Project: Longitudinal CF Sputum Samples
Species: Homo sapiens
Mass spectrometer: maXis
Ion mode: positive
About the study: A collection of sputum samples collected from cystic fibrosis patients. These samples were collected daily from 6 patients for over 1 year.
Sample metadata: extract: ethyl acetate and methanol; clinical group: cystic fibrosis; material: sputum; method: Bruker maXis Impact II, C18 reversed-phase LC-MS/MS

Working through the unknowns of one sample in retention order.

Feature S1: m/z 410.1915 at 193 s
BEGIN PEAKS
  251.0997=7%
  241.0859=8%
  240.1376=7% (C16H18NO+)
  235.1182=10%
  226.1264=7%
  205.1040=7%
  202.1227=13% (C13H16NO+)
  201.1229=100% (C9H17N2O3+)
  200.1417=8%
  197.1252=15%
  195.1173=8% (C15H15+)
  186.1215=12%
  184.0961=9% (C9H14NO3+)
  183.1150=15%
  182.0803=19% (C9H12NO3+)
  167.0836=8%
  165.0536=19% (C9H9O3+)
  159.0900=10%
  156.0994=38%
  155.1148=9%
  147.0457=15%
  143.1197=7%
  141.1022=28% (C7H13N2O+)
  136.0754=51% (C8H10NO+)
  132.1051=8%
  132.0799=8% (C9H10N+)
  129.1024=55% (C6H13N2O+)
  129.0663=9% (C5H9N2O2+)
  124.0755=7% (C7H10NO+)
  120.0806=10% (C8H10N+)
  119.0517=11%
  110.0722=22%
  102.0573=11%
  98.0221=8%
  86.0960=21% (C5H12N+)
  84.0820=11%
END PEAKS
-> Ion C19H28N3O7+, likely [M+H]+ of C19H27N3O7; structure open. Likely class: Polypeptides.
Chance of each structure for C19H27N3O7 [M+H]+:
0.30 Asp-Leu-Tyr, CC(C)CC(NC(=O)C(N)CC(=O)O)C(=O)NC(Cc1ccc(O)cc1)C(=O)O
0.07 Asp-Ile-Tyr, CCC(C)C(NC(=O)C(N)CC(=O)O)C(=O)NC(Cc1ccc(O)cc1)C(=O)O
0.63 none of these

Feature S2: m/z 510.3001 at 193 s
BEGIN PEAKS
  510.3046=12% (C23H40N7O6+ precursor)
  492.2894=8%
  361.1987=28%
  284.1346=7% (C11H18N5O4+)
  267.1066=8%
  263.1353=9% (C9H19N4O5+)
  252.1462=8%
  251.1482=92% (C11H23O6+)
  245.0760=7% (C9H13N2O6+)
  243.1323=15% (C9H17N5O3+•)
  242.1466=12%
  234.1256=8%
  224.1562=18%
  223.1538=100% (C10H23O5+)
  221.1040=7%
  217.0804=9%
  215.1395=9% (C10H19N2O3+)
  206.1282=9% (C11H16N3O+)
  201.1216=23%
  197.1283=16% (C10H17N2O2+)
  187.1081=8% (C8H15N2O3+)
  178.1320=34%
  176.0856=9%
  171.0761=8% (C7H11N2O3+)
  169.1322=7%
  166.0843=8%
  155.0802=8%
  136.0735=25%
  132.1008=11% (C6H14NO2+)
  131.1172=7% (C6H15N2O+)
  129.1010=31%
  120.0803=15% (C8H10N+)
  118.0870=8%
  116.0722=13%
  110.0709=91% (C5H8N3+)
  86.0965=10% (C5H12N+)
END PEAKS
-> Ion C23H40N7O6+, likely [M+H]+ of C23H39N7O6; structure open.

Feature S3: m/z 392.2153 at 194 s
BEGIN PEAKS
  354.2092=14%
  288.2062=15% (C17H26N3O+)
  279.1295=13%
  270.1979=11% (C19H26O+•)
  235.1122=15% (C17H15O+)
  230.1552=17%
  229.1525=100%
  225.1734=24%
  215.1342=17%
  207.1250=12% (C12H17NO2+•)
  201.1281=13%
  197.1234=22%
  189.1220=19% (C8H17N2O3+)
  185.0889=13%
  183.1479=26% (C10H19N2O+)
  181.0979=20%
  175.0881=47%
  173.1274=27% (C8H17N2O2+)
  166.0851=12% (C9H12NO2+)
  143.1176=36% (C7H15N2O+)
  136.0748=50% (C8H10NO+)
  132.1015=19% (C6H14NO2+)
  130.0856=13% (C6H12NO2+)
  129.1047=31%
  128.1085=16%
  127.0865=75% (C6H11N2O+)
  120.0812=92% (C8H10N+)
  113.0698=13% (C5H9N2O+)
  112.0862=13% (C5H10N3+)
  110.0703=46% (C5H8N3+)
  104.0535=29%
  102.0543=14% (C4H8NO2+)
  91.0535=24% (C7H7+)
  86.0965=26% (C5H12N+)
  84.0799=21% (C5H10N+)
  84.0444=19% (C4H6NO+)
END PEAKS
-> Ion C20H30N3O5+, likely [M+H]+ of C20H29N3O5; structure open. A better scan would help confirm this.
Chance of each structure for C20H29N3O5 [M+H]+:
0.15 Tyr-Pro-Ile, CCC(C)C(NC(=O)C1CCCN1C(=O)C(N)Cc1ccc(O)cc1)C(=O)O
0.08 Tyr-Pro-Leu, CC(C)CC(NC(=O)C1CCCN1C(=O)C(N)Cc1ccc(O)cc1)C(=O)O
0.77 none of these

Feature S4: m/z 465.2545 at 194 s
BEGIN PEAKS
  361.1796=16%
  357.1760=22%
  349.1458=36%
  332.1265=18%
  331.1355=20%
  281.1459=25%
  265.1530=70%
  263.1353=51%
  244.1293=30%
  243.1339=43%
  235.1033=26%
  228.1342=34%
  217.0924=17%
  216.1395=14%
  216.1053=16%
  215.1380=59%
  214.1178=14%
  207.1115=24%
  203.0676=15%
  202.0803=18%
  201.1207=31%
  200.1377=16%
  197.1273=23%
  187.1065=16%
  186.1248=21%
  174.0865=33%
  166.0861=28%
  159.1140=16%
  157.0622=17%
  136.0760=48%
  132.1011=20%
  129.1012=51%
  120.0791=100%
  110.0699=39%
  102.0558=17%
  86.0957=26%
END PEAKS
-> By mass alone: 174.0865 C6H12N3O3+, 136.0760 C8H10NO+, 86.0957 C5H12N+. Commonly read as 136.0760 (tyrosine immonium), 86.0957 (leucine or isoleucine immonium), though other structures fit. Formula: undetermined. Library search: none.

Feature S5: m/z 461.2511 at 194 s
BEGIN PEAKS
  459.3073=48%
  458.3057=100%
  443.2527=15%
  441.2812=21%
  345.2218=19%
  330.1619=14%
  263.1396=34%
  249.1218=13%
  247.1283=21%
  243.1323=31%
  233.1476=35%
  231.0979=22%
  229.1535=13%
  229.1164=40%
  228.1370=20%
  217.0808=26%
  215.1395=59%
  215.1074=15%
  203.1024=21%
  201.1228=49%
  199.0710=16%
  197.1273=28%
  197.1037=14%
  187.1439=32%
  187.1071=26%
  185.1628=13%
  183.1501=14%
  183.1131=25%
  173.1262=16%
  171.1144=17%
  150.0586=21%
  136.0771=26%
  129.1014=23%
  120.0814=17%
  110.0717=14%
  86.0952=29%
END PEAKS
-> Formula: undetermined. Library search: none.

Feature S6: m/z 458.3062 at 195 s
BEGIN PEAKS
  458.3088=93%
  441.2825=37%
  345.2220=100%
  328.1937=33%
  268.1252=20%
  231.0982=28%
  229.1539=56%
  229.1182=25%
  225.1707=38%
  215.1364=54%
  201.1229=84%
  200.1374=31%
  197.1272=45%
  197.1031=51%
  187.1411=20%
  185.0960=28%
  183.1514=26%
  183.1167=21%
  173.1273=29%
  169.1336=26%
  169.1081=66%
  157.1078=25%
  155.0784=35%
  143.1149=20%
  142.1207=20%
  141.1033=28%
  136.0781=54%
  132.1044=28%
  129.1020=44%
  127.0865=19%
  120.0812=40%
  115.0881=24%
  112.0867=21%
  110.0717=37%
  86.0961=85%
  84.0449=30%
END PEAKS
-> By mass alone: 169.1336 C9H17N2O+, 169.1081 C7H13N4O+, 157.1078 C6H13N4O+, 129.1020 C6H13N2O+, 127.0865 C6H11N2O+, 120.0812 C8H10N+, 112.0867 C5H10N3+, 86.0961 C5H12N+, 84.0449 C4H6NO+. Commonly read as 120.0812 (phenylalanine immonium), 86.0961 (leucine or isoleucine immonium), 84.0449 (glutamate or glutamine fragment), though other structures fit. Formula: undetermined. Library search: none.

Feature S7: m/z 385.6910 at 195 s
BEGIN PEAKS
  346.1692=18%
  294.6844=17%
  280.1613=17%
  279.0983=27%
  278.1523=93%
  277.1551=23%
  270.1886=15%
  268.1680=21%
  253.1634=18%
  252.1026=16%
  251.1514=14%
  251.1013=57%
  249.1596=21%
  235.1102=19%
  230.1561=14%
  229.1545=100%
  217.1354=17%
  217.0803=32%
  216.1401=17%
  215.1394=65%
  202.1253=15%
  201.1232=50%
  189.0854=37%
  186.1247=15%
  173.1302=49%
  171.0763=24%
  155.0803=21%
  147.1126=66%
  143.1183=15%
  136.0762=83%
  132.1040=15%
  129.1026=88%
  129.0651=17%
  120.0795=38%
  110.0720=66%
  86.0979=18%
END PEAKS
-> By mass alone: 171.0763 C7H11N2O3+, 147.1126 C6H15N2O2+, 129.1026 C6H13N2O+, 129.0651 C5H9N2O2+. Formula: undetermined. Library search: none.

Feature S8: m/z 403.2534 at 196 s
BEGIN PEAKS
  314.1004=9%
  294.1776=10%
  290.1627=12% (C16H22N2O3+•)
  284.0872=10%
  267.1067=13%
  243.1337=15% (C11H19N2O4+)
  233.1460=11%
  229.1215=11% (C15H17O2+)
  226.1158=18%
  225.1673=11%
  217.0818=19% (C8H13N2O5+)
  215.1367=21%
  211.1429=14% (C11H19N2O2+)
  201.1230=23% (C9H17N2O3+)
  197.1285=21% (C10H17N2O2+)
  195.0758=8% (C9H11N2O3+)
  187.1422=12%
  173.1268=24%
  170.0580=9%
  166.0858=14% (C9H12NO2+)
  159.0917=14% (C10H11N2+)
  157.1327=9% (C8H17N2O+)
  157.1033=10%
  143.1180=100% (C7H15N2O+)
  139.0862=17% (C7H11N2O+)
  136.0763=24% (C8H10NO+)
  132.0791=9%
  129.1007=31%
  127.0849=13%
  126.0553=8% (C6H8NO2+)
  120.0810=37% (C8H10N+)
  113.0699=12% (C5H9N2O+)
  111.0748=10%
  110.0704=45% (C5H8N3+)
  102.0520=14%
  86.0970=54% (C5H12N+)
END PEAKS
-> Best ion formula, uncertain: C18H35N4O6+. A better scan would help confirm this.

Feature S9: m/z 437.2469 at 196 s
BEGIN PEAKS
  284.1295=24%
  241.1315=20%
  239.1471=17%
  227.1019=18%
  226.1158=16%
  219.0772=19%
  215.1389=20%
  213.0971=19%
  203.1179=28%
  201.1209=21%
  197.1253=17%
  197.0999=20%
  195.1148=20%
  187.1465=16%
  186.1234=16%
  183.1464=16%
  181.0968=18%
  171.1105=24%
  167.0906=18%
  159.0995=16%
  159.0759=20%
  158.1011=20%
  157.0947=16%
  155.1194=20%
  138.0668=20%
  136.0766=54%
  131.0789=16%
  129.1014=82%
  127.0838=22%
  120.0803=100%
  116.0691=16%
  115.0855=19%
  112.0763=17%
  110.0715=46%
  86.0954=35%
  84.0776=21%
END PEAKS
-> By mass alone: 159.0759 C6H11N2O3+, 120.0803 C8H10N+. Commonly read as 120.0803 (phenylalanine immonium), though other structures fit. Formula: undetermined. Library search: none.

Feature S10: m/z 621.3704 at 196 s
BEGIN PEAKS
  621.3655=24% (C29H49N8O7+ precursor)
  618.3337=10%
  547.2587=10%
  490.2809=10%
  438.2510=15%
  437.2504=69% (C20H33N6O5+)
  420.2420=13% (C15H32N8O6+•)
  419.2379=11% (C20H31N6O4+)
  358.1611=10%
  350.1848=14%
  340.1932=23% (C10H26N7O6+)
  306.1575=21%
  294.1395=11% (C9H20N5O6+)
  293.1089=15%
  279.1396=12% (C8H19N6O5+)
  265.1195=21% (C14H13N6+)
  243.1322=18% (C9H17N5O3+•)
  237.0956=11% (C9H17O7+)
  236.1226=11%
  235.1184=100% (C11H15N4O2+)
  231.1010=11% (C14H15O3+)
  229.1160=12%
  226.1171=11% (C8H14N6O2+•)
  217.1176=33% (C9H17N2O4+)
  217.0813=17% (C8H13N2O5+)
  216.0997=11%
  215.1399=26%
  213.0858=14% (C9H13N2O4+)
  207.1225=23% (C9H19O5+)
  201.1215=24%
  187.1085=11%
  185.1258=16%
  166.0608=26% (C7H8N3O2+)
  136.0753=12% (C8H10NO+)
  129.1020=36% (C6H13N2O+)
  120.0805=12% (C8H10N+)
END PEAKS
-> Ion C29H49N8O7+, likely [M+H]+ of C29H48N8O7; structure open. A better scan would help confirm this.

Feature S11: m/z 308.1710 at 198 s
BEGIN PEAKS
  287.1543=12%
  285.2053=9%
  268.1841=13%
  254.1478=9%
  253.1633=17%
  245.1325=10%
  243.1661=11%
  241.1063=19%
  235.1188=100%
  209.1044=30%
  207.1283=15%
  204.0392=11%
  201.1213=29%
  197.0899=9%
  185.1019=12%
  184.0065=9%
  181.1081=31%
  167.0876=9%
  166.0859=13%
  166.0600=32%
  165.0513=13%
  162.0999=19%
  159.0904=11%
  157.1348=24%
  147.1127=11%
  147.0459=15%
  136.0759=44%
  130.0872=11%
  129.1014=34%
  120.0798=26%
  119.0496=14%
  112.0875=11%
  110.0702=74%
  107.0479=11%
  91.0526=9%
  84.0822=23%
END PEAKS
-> By mass alone: 147.1127 C6H15N2O2+, 120.0798 C8H10N+. Commonly read as 120.0798 (phenylalanine immonium), though other structures fit. Formula: undetermined. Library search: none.

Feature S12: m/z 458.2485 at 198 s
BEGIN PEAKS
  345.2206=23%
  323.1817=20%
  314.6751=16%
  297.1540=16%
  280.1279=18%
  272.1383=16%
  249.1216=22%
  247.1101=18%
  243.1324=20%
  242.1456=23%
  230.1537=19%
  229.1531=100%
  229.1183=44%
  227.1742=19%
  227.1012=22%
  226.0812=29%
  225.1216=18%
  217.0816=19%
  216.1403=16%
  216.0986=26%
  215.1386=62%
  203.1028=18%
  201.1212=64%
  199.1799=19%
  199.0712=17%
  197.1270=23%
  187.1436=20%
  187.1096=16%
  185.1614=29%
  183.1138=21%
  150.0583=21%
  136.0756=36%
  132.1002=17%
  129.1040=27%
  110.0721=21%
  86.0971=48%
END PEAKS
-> By mass alone: 136.0756 C8H10NO+. Commonly read as 136.0756 (tyrosine immonium), though other structures fit. Formula: undetermined. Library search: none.

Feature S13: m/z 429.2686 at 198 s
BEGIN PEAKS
  273.1258=10%
  256.0900=9%
  231.1220=12% (C11H19O5+)
  230.1565=21%
  229.1539=86% (C11H21N2O3+)
  229.1165=27%
  216.1453=10%
  216.1197=12%
  215.1378=54% (C10H19N2O3+)
  201.1231=55% (C9H17N2O3+)
  198.0903=10% (C13H12NO+)
  197.1267=32%
  197.0982=15%
  196.1151=11%
  189.1239=13% (C8H17N2O3+)
  188.0715=13%
  187.1405=31%
  187.1046=10%
  185.1643=13% (C10H21N2O+)
  183.1486=16% (C10H19N2O+)
  183.1128=27% (C9H15N2O2+)
  173.1272=100% (C8H17N2O2+)
  157.1324=14% (C8H17N2O+)
  156.1044=11%
  155.0828=10%
  143.1180=16% (C7H15N2O+)
  141.1030=10%
  136.0784=13%
  132.1045=14%
  129.1028=63% (C6H13N2O+)
  113.0697=15% (C5H9N2O+)
  110.0712=43% (C5H8N3+)
  101.0695=16%
  86.0944=23%
  84.0799=15% (C5H10N+)
  84.0442=12% (C4H6NO+)
END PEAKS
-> Best ion formula, uncertain: C20H37N4O6+. A better scan would help confirm this.

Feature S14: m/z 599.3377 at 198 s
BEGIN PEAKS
  599.3386=82% (C27H47N6O9+ precursor)
  510.2903=14% (C24H40N5O7+ (loss of C3H7NO2))
  487.2589=14%
  486.2531=74% (C21H36N5O8+)
  482.2942=14%
  398.2107=17%
  397.2079=90% (C18H29N4O6+)
  370.2082=17% (C16H28N5O5+)
  369.2119=45%
  317.1780=11% (C8H25N6O7+)
  313.1861=19%
  300.1567=21%
  299.1690=30% (C12H27O8+)
  285.1270=21%
  284.1227=100% (C12H18N3O5+)
  268.1677=15% (C16H20N4+•)
  256.1254=23% (C6H18N5O6+)
  243.1331=19% (C11H19N2O4+)
  242.1507=22%
  241.1289=10% (C10H17N4O3+)
  229.1544=12% (C11H21N2O3+)
  226.1165=10% (C8H14N6O2+•)
  223.1040=10% (C6H15N4O5+)
  215.1381=18% (C10H19N2O3+)
  211.1430=23% (C11H19N2O2+)
  203.1427=14% (C14H19O+)
  197.1241=9% (C5H17N4O4+)
  183.1480=39% (C10H19N2O+)
  171.1135=20%
  155.0818=32% (C7H11N2O2+)
  136.0756=10% (C8H10NO+)
  129.1043=26%
  102.0541=18% (C4H8NO2+)
  101.0723=9%
  86.0968=18% (C5H12N+)
  84.0447=13% (C4H6NO+)
END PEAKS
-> Ion C27H47N6O9+, likely [M+H]+ of C27H46N6O9; structure open.

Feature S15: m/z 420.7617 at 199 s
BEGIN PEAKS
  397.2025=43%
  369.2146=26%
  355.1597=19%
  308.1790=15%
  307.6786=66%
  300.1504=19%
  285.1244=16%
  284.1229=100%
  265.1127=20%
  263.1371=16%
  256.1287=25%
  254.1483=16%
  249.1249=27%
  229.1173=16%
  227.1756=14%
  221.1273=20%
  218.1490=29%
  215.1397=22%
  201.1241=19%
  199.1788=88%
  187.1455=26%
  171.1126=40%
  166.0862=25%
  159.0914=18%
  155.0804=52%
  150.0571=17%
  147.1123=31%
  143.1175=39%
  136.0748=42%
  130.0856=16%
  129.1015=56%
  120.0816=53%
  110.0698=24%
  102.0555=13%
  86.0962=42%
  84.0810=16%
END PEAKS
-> By mass alone: 171.1126 C8H15N2O2+, 166.0862 C9H12NO2+, 159.0914 C10H11N2+, 147.1123 C6H15N2O2+, 143.1175 C7H15N2O+, 86.0962 C5H12N+, 84.0810 C5H10N+. Commonly read as 159.0914 (tryptophan immonium), 86.0962 (leucine or isoleucine immonium), 84.0810 (lysine or pipecolate immonium), though other structures fit. Formula: undetermined. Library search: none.
